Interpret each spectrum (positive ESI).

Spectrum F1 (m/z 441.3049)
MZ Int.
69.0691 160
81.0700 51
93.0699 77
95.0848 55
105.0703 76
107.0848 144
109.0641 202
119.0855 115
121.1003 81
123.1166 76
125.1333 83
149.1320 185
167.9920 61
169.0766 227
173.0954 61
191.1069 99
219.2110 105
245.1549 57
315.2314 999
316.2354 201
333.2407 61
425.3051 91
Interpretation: Likely formula C28H40O4 ([M+H]+, ion C28H41O4+). Estimated probability 0.82. RT = 640 s.
Annotated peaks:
  69.0691 C5H9+
  81.0700 C6H9+
  93.0699 C7H9+
  95.0848 C7H11+
  105.0703 C8H9+
  107.0848 C8H11+
  109.0641 C7H9O+
  119.0855 C9H11+
  123.1166 C9H15+
  125.1333 C9H17+
  149.1320 C11H17+
  173.0954 C12H13O+
  191.1069 C12H15O2+
  219.2110 C16H27+
  315.2314 C21H31O2+
  333.2407 C21H33O3+
Possible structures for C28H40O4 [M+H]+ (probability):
  Jiangxienone, CC(C)C(C)C=CC(C)C1CCC2C(=CC(=O)OC3(C)CCC=CC3=O)C(=O)CCC21C, p=16%
  none of these, p=84%

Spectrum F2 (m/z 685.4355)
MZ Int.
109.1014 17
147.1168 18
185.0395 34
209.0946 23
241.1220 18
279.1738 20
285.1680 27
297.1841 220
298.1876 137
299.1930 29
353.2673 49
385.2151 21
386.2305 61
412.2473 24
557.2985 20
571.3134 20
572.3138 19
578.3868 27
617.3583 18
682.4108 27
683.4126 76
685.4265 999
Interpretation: Ion formula probably C38H62NaO9+. This scan alone may not settle the call. Estimated probability 0.76. RT = 642 s.
Annotated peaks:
  109.1014 C8H13+
  147.1168 C11H15+
  241.1220 C16H17O2+
  279.1738 C20H23O+
  297.1841 C20H25O2+
  298.1876 C18H27NaO2+•
  386.2305 C20H34O7+•
  412.2473 C22H36O7+•
  685.4265 C38H62NaO9+ precursor
Possible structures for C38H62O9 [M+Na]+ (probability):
  CC(=O)OC1CCC2(C)C(CCC3(C)C2CCC2C4C(C(C)C)CCC4(C(=O)OC4OC(CO)C(O)C(O)C4O)CCC23C)C1(C)C, p=11%
  none of these, p=89%

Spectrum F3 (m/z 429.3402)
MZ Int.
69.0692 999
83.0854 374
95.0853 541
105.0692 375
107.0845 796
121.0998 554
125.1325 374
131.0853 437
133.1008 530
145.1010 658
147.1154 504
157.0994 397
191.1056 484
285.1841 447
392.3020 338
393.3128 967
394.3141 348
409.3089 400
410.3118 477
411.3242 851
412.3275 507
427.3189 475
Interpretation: Likely formula C28H44O3 ([M+H]+, ion C28H45O3+). Estimated probability 0.85. RT = 641 s.
Annotated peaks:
  69.0692 C5H9+
  83.0854 C6H11+
  95.0853 C7H11+
  105.0692 C8H9+
  107.0845 C8H11+
  125.1325 C9H17+
  131.0853 C10H11+
  145.1010 C11H13+
  191.1056 C12H15O2+
  285.1841 C19H25O2+
  393.3128 C28H41O+ loss of 2 H2O
  411.3242 C28H43O2+ loss of H2O
Possible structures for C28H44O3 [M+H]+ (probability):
  Ergosterol peroxide, CC(C)C(C)C=CC(C)C1CCC2C1(C)CCC1C23C=CC2(CC(O)CCC12C)OO3, p=46%
  Ananstrep C, CC(C)C(C)C=CC(C)C1CCC2C3=C(CCC21C)C1(C)CCC(O)CC12OC2C3O, p=8%
  3beta,5alpha-dihydroxyergosta-7,22-dien-6-one, CC(C)C(C)C=CC(C)C1CCC2C3=CC(=O)C4(O)CC(O)CCC4(C)C3CCC21C, p=6%
  CC(C)C(C)C=CC(C)C1CCC2C3=CC=C4CC(O)C(O)(O)CC4(C)C3CCC21C, p=4%
  CC(C)C(C)C=CC(C)C1CCC2C3=CC(=O)C4CCCC(O)(O)C4(C)C3CCC21C, p=4%
  none of these, p=32%

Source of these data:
Organism: Stachybotrys
Mass spectrometer: Xevo G2 Q-Tof
Treatment: SAHA (HDAC inhibitor)
Dataset: Stachybotrys at
Tags: spirolactans
